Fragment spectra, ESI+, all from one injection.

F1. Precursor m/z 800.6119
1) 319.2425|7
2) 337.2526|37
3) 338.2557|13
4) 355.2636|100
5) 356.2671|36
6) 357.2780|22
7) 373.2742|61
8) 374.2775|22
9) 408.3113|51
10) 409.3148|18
Formula: undetermined. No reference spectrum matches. Observed at 299 s.

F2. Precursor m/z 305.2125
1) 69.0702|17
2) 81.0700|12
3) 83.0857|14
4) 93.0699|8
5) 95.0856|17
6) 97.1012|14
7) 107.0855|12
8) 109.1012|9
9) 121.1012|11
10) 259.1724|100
C16H33O3S+; most likely C16H32O3S as [M+H]+. No structure assigned. (p = 0.77). Observed at 302 s.
Annotated peaks: 259.1724 = C14H27O2S+ loss of C2H6O; 109.1012 = C8H13+; 107.0855 = C8H11+; 97.1012 = C7H13+; 95.0856 = C7H11+; 93.0699 = C7H9+; 83.0857 = C6H11+; 81.0700 = C6H9+; 69.0702 = C5H9+

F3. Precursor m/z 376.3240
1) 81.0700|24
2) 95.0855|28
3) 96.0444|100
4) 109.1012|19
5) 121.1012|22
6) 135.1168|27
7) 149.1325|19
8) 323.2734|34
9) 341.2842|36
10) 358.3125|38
[M+H]+ of C24H41NO2; a weak lead is CC(CCC(N)=O)C1CCC2C3CCC4CC(O)CCC4(C)C3CCC12C or something close to it. Class: Steroids and steroid derivatives. (p = 0.52). Observed at 306 s.
Ranked candidates for C24H41NO2 [M+H]+: CC(CCC(N)=O)C1CCC2C3CCC4CC(O)CCC4(C)C3CCC12C: 0.36; CC(CCC(N)=O)C1CCC2C3C(O)CC4CCCCC4(C)C3CCC12C: 0.13; other: 0.51
Annotated peaks: 358.3125 = C24H40NO+ loss of H2O; 341.2842 = C24H37O+ loss of H2O + NH3; 323.2734 = C24H35+ loss of 2 H2O + NH3; 149.1325 = C11H17+; 135.1168 = C10H15+; 109.1012 = C8H13+; 96.0444 = C5H6NO+; 95.0855 = C7H11+; 81.0700 = C6H9+

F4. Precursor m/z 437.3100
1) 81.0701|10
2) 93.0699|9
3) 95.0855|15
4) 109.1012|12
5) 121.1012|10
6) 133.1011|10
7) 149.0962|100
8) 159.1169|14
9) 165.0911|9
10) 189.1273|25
Small ions: 159.1169 C12H15+, 133.1011 C10H13+, 109.1012 C8H13+, 95.0855 C7H11+, 93.0699 C7H9+, 81.0701 C6H9+. Formula candidates: C22H45O8+ (score 0.41, explains 92%). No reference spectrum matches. Observed at 307 s.

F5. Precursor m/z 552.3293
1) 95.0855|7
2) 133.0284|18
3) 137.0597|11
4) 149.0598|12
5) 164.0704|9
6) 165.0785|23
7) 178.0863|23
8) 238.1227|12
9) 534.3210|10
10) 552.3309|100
Losses from the precursor: H2O to 534.3210. Formula candidates: C26H51NO9P+ (score 0.52, explains 100%); C33H46NO6+ (score 0.33, explains 96%); C28H46N3O8+ (score 0.09, explains 96%). If right, neutral C26H50NO9P, [M+H]+. Assuming C26H51NO9P+: peaks explained: 534.3210 C26H49NO8P+, 238.1227 C16H16NO+, 178.0863 C10H12NO2+, 164.0704 C9H10NO2+, 149.0598 C9H9O2+, 137.0597 C8H9O2+, 133.0284 C8H5O2+, 95.0855 C7H11+. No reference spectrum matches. Observed at 309 s.

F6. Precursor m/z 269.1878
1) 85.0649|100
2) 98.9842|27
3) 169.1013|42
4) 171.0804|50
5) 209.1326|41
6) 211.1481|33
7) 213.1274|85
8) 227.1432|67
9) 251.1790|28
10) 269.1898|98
Best ion formula, uncertain: C19H25O+. (p = 0.79). Observed at 309 s.
Annotated peaks: 269.1898 = C19H25O+ (precursor); 251.1790 = C19H23+ loss of H2O; 227.1432 = C16H19O+ loss of C3H6; 213.1274 = C15H17O+ loss of C4H8; 211.1481 = C16H19+ loss of C3H6O; 209.1326 = C16H17+ loss of C3H8O; 171.0804 = C12H11O+ loss of C7H14; 169.1013 = C13H13+; 85.0649 = C5H9O+

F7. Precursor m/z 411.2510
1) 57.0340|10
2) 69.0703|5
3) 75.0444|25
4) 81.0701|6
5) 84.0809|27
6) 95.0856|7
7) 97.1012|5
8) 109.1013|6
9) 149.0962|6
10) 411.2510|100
Small ions: 109.1013 C8H13+, 97.1012 C7H13+, 95.0856 C7H11+, 84.0809 C5H10N+, 81.0701 C6H9+, 75.0444 C3H7O2+, 69.0703 C5H9+, 57.0340 C3H5O+. Commonly read as 84.0809 (lysine or pipecolate immonium), though other structures fit. Formula: undetermined. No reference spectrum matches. Observed at 311 s.

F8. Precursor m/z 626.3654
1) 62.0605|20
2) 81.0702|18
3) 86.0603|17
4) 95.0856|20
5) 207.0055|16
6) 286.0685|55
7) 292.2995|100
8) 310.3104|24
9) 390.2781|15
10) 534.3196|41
Best ion formula, uncertain: C29H57NO11P+. (p = 0.57). Observed at 312 s.
Annotated peaks: 534.3196 = C26H49NO8P+ loss of C3H8O3; 390.2781 = C20H41NO4P+; 310.3104 = C20H40NO+; 292.2995 = C20H38N+; 286.0685 = C8H17NO8P+; 207.0055 = C6H8O6P+; 95.0856 = C7H11+; 86.0603 = C4H8NO+; 81.0702 = C6H9+; 62.0605 = C2H8NO+

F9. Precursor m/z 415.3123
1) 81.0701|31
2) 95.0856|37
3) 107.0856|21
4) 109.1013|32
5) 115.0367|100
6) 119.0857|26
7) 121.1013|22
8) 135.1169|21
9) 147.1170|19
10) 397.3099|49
Small ions: 147.1170 C11H15+, 135.1169 C10H15+, 119.0857 C9H11+, 109.1013 C8H13+, 107.0856 C8H11+, 95.0856 C7H11+, 81.0701 C6H9+. Formula: undetermined. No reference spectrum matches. Observed at 312 s.

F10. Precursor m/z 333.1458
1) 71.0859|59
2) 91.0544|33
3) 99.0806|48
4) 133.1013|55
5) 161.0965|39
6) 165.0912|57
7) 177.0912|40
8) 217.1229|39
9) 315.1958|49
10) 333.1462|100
Best ion formula, uncertain: C17H21N2O5+. This spectrum alone may not be enough to confirm it. (p = 0.52). Observed at 314 s.
Annotated peaks: 333.1462 = C17H21N2O5+ (precursor); 217.1229 = C14H17O2+; 177.0912 = C11H13O2+; 165.0912 = C10H13O2+; 161.0965 = C11H13O+; 133.1013 = C10H13+; 99.0806 = C6H11O+; 91.0544 = C7H7+; 71.0859 = C5H11+

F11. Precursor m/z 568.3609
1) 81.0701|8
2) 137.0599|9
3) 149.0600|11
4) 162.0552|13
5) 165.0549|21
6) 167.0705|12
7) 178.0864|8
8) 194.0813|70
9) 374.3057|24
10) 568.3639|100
Formula candidates: C27H55NO9P+ (score 0.73, explains 100%); C34H50NO6+ (score 0.24, explains 100%). If right, neutral C27H54NO9P, [M+H]+. Assuming C27H55NO9P+: assigned ions: 374.3057 C24H40NO2+, 194.0813 C10H12NO3+, 178.0864 C10H12NO2+, 167.0705 C9H11O3+, 165.0549 C9H9O3+, 162.0552 C9H8NO2+, 149.0600 C9H9O2+, 137.0599 C8H9O2+, 81.0701 C6H9+. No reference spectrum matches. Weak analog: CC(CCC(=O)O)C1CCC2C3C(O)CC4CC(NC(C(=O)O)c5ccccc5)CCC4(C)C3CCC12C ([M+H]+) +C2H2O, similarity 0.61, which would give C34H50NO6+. Observed at 314 s.

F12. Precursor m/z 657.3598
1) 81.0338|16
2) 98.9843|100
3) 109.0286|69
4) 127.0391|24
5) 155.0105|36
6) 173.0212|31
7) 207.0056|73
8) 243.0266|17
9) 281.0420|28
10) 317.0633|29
Small ions: 81.0338 C5H5O+. Formula candidates: C35H54NaO10+ (score 0.14, explains 100%). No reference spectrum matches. Observed at 315 s.

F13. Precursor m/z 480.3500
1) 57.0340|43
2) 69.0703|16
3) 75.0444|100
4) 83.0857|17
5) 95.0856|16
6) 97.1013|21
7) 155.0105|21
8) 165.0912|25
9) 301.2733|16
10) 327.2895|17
Small ions: 97.1013 C7H13+, 95.0856 C7H11+, 83.0857 C6H11+, 75.0444 C3H7O2+, 69.0703 C5H9+, 57.0340 C3H5O+. Formula candidates: C28H50NO3S+ (score 0.46, explains 94%); C31H46NO3+ (score 0.16, explains 94%); C24H50NO8+ (score 0.09, explains 94%). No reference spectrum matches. Observed at 316 s.

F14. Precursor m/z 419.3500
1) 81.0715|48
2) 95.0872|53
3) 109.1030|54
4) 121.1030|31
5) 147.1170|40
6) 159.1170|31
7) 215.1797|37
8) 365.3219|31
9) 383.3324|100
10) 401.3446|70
Ion formula C27H47O3+; adduct and structure open. Another ion of the same compound would help confirm this. Observed at 318 s.

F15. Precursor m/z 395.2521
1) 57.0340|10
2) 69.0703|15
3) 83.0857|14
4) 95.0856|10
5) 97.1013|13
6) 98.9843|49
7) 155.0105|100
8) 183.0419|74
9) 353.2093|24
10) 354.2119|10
Small ions: 97.1013 C7H13+, 95.0856 C7H11+, 83.0857 C6H11+, 69.0703 C5H9+, 57.0340 C3H5O+. Formula: undetermined. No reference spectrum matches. Observed at 320 s.

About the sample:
Sample origin: Homo sapiens
Instrument: Q Exactive
Sample: method: C18 positive ESI, Q Exactive; clinical group: healthy; extract: ethanol-water (9:1); material: feces
Dataset: Amerindians UrbanizationGradient
Keywords: feces, urine, skin, urban
